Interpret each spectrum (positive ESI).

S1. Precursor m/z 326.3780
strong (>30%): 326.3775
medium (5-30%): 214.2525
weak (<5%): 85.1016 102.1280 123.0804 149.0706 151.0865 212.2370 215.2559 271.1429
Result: Fragments: 214.2525 C14H32N+, 102.1280 C6H16N+. Best ion formula, uncertain: C22H48N+. It comes off at 382 s.

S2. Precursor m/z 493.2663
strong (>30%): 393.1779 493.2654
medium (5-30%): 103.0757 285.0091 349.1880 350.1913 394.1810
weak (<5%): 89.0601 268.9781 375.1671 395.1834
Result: Ion C27H38N2NaO5+, likely [M+Na]+ of C27H38N2O5; structure open. This ion alone may not settle the call. It comes off at 382 s.

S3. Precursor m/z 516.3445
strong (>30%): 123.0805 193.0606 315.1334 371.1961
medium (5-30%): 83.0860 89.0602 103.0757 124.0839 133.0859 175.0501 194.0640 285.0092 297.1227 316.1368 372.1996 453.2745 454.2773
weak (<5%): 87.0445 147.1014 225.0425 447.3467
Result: By mass alone: 89.0602 C4H9O2+, 83.0860 C6H11+. It comes off at 382 s.

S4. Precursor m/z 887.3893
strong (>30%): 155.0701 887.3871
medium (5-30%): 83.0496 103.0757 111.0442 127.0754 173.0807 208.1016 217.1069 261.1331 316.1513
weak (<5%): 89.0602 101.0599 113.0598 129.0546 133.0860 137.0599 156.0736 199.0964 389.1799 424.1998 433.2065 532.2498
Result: Ion C40H64NaO20+, likely [M+Na]+ of C40H64O20; structure open. This ion alone may not settle the call. It comes off at 382 s.

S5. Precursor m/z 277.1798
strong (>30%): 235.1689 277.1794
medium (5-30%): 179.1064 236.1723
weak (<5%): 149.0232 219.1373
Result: Precursor loses C2H2O to 235.1689. Assigned ions: 235.1689 C15H23O2+, 179.1064 C11H15O2+. Ion C17H25O3+, likely [M+H]+ of C17H24O3; structure open. It comes off at 383 s.
Possible structures for C17H24O3 [M+H]+ (probability): (3,6-ditert-butyl-2-formylphenyl) acetate, CC(=O)Oc1c(C(C)(C)C)ccc(C(C)(C)C)c1C=O, p=9%; (2,6-ditert-butyl-4-formylphenyl) acetate, CC(=O)Oc1c(C(C)(C)C)cc(C=O)cc1C(C)(C)C, p=4%; CC(=O)OC=C1C=C(C(C)(C)C)C(=O)C(C(C)(C)C)=C1, p=3%; not listed, p=84%

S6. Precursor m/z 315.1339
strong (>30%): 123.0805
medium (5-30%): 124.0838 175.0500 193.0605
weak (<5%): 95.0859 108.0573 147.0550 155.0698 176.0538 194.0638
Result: Fragment formulas: 193.0605 C9H9N2O3+, 123.0805 C8H11O+. Best ion formula, uncertain: C17H19N2O4+. It comes off at 383 s.

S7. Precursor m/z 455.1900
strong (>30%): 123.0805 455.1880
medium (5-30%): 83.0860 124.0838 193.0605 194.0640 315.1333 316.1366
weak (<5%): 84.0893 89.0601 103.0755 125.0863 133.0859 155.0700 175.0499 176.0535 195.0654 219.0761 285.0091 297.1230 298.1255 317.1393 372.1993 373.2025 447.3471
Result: The ion is C20H32NaO10+. This ion alone may not settle the call. It comes off at 383 s.

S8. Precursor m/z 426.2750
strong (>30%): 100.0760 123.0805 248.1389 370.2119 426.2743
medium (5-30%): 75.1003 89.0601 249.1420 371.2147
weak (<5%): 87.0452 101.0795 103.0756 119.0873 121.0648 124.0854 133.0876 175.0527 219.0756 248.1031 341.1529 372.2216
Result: Precursor loses C4H8 to 370.2119. Fragments: 370.2119 C21H28N3O3+, 248.1389 C13H18N3O2+, 123.0805 C8H11O+, 100.0760 C5H10NO+. Best ion formula, uncertain: C25H36N3O3+. It comes off at 384 s.

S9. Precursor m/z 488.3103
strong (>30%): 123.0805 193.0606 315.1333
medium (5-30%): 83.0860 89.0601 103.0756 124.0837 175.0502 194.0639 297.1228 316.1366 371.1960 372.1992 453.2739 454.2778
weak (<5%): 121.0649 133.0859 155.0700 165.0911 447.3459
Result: Precursor loses H2O + NH3 to 453.2739. Assigned ions: 453.2739 C27H37N2O4+, 371.1960 C21H27N2O4+, 315.1333 C17H19N2O4+, 193.0606 C9H9N2O3+, 123.0805 C8H11O+, 83.0860 C6H11+. Ion C27H42N3O5+, likely [M+NH4]+ of C27H38N2O5; structure open. It comes off at 387 s.

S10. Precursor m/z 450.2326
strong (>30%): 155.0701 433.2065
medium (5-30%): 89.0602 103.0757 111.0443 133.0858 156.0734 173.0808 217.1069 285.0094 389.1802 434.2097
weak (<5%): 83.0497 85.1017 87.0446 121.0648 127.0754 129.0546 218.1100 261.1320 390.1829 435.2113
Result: Precursor loses NH3 to 433.2065. Main product ions: 433.2065 C20H33O10+, 217.1069 C10H17O5+, 173.0808 C8H13O4+, 111.0443 C6H7O2+. Likely 1,4,7,14,17,20-hexaoxacyclohexacosane-8,13,21,26-tetrone, O=C1CCCCC(=O)OCCOCCOC(=O)CCCCC(=O)OCCOCCO1 (C20H32O10, [M+NH4]+). Likely class: Carboxylic acids and derivatives. It comes off at 388 s.
Possible structures for C20H32O10 [M+NH4]+ (probability): 1,4,7,14,17,20-hexaoxacyclohexacosane-8,13,21,26-tetrone, O=C1CCCCC(=O)OCCOCCOC(=O)CCCCC(=O)OCCOCCO1, p=73%; not listed, p=27%

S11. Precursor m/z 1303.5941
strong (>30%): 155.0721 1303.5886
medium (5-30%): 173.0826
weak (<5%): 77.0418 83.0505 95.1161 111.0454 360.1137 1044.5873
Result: By mass alone: 111.0454 C6H7O2+, 83.0505 C5H7O+. It comes off at 391 s.

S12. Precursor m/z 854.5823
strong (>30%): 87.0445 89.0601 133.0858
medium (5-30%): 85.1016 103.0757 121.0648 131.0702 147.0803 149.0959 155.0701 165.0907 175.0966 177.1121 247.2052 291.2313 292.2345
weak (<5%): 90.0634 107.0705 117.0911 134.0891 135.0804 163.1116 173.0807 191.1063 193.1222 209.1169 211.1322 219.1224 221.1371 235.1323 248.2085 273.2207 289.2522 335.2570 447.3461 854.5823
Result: Fragment formulas: 291.2313 C19H31O2+, 247.2052 C17H27O+, 177.1121 C8H17O4+, 89.0601 C4H9O2+, 87.0445 C4H7O2+, 85.1016 C6H13+. Tentatively CCCCCCCCCc1ccc(OCCOCCOCCOCCOCCOCCOCCOCCOCCOCCOCCOCCOCCOCCO)cc1 or a related isomer (C43H80O15, [M+NH4]+). It comes off at 392 s.
Possible structures for C43H80O15 [M+NH4]+ (probability): CCCCCCCCCc1ccc(OCCOCCOCCOCCOCCOCCOCCOCCOCCOCCOCCOCCOCCOCCO)cc1, p=33%; CCC(C)CCC(CC)c1ccc(OCCOCCOCCOCCOCCOCCOCCOCCOCCOCCOCCOCCOCCOCCO)cc1, p=6%; CCCCCCC(C)(C)c1ccc(OCCOCCOCCOCCOCCOCCOCCOCCOCCOCCOCCOCCOCCOCCO)cc1, p=4%; not listed, p=57%

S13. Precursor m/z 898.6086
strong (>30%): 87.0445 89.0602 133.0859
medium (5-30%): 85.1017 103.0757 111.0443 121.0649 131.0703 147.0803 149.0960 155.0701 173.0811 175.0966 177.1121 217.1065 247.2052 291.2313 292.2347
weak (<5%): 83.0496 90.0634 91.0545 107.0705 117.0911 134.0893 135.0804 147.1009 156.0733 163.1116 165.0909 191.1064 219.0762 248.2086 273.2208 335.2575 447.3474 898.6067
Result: Assigned ions: 291.2313 C19H31O2+, 247.2052 C17H27O+, 89.0602 C4H9O2+, 87.0445 C4H7O2+. Tentatively CCCCCCCCCc1ccc(OCCOCCOCCOCCOCCOCCOCCOCCOCCOCCOCCOCCOCCOCCOCCO)cc1 or a related isomer (C45H84O16, [M+NH4]+). It comes off at 393 s.
Possible structures for C45H84O16 [M+NH4]+ (probability): CCCCCCCCCc1ccc(OCCOCCOCCOCCOCCOCCOCCOCCOCCOCCOCCOCCOCCOCCOCCO)cc1, p=26%; not listed, p=74%

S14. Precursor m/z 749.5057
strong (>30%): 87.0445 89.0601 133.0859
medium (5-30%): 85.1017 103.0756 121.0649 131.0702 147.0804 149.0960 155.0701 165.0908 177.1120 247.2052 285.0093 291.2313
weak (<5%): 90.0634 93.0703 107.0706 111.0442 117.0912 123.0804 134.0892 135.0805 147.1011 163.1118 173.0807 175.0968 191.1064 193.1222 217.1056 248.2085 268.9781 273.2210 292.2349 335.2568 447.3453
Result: Assigned ions: 291.2313 C19H31O2+, 247.2052 C17H27O+, 103.0756 C5H11O2+, 89.0601 C4H9O2+, 87.0445 C4H7O2+, 85.1017 C6H13+. Tentatively CCCCCCCCCc1ccc(OCCOCCOCCOCCOCCOCCOCCOCCOCCOCCOCCOCCO)cc1 or a related isomer (C39H72O13, [M+H]+). It comes off at 395 s.
Possible structures for C39H72O13 [M+H]+ (probability): CCCCCCCCCc1ccc(OCCOCCOCCOCCOCCOCCOCCOCCOCCOCCOCCOCCO)cc1, p=38%; not listed, p=62%

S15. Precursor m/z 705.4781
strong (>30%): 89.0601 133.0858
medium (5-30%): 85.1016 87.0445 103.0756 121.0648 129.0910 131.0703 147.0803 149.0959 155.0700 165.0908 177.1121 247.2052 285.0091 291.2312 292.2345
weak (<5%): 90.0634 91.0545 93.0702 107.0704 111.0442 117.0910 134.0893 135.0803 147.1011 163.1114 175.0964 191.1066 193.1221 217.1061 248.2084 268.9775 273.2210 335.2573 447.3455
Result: Fragments: 89.0601 C4H9O2+, 87.0445 C4H7O2+. Tentatively CCCCCCCCCc1ccc(OCCOCCOCCOCCOCCOCCOCCOCCOCCOCCOCCO)cc1 or a related isomer (C37H68O12, [M+H]+). It comes off at 395 s.
Possible structures for C37H68O12 [M+H]+ (probability): CCCCCCCCCc1ccc(OCCOCCOCCOCCOCCOCCOCCOCCOCCOCCOCCO)cc1, p=38%; CCCCCCC(C)(C)c1ccc(OCCOCCOCCOCCOCCOCCOCCOCCOCCOCCOCCO)cc1, p=4%; CCC(C)CCC(CC)c1ccc(OCCOCCOCCOCCOCCOCCOCCOCCOCCOCCOCCO)cc1, p=3%; not listed, p=55%

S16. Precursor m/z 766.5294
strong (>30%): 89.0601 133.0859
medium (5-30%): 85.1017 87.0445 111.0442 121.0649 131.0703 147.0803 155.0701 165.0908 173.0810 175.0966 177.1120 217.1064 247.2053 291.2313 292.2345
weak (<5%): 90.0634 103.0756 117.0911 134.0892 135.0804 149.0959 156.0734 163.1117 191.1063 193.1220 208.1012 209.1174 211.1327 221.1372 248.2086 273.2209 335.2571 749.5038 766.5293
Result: Fragment formulas: 291.2313 C19H31O2+, 89.0601 C4H9O2+, 87.0445 C4H7O2+. Tentatively CCCCCCCCCc1ccc(OCCOCCOCCOCCOCCOCCOCCOCCOCCOCCOCCOCCO)cc1 or a related isomer (C39H72O13, [M+NH4]+). It comes off at 395 s.
Possible structures for C39H72O13 [M+NH4]+ (probability): CCCCCCCCCc1ccc(OCCOCCOCCOCCOCCOCCOCCOCCOCCOCCOCCOCCO)cc1, p=33%; CCCCCCC(C)(C)c1ccc(OCCOCCOCCOCCOCCOCCOCCOCCOCCOCCOCCOCCO)cc1, p=4%; not listed, p=63%

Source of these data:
Species: Homo sapiens
Mass spectrometer: Q Exactive
Study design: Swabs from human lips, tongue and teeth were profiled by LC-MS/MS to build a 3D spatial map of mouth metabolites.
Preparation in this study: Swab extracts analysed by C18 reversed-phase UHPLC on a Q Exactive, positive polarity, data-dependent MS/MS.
Material: mouth swab
Method: C18 RP-UHPLC, Q Exactive, positive mode
Data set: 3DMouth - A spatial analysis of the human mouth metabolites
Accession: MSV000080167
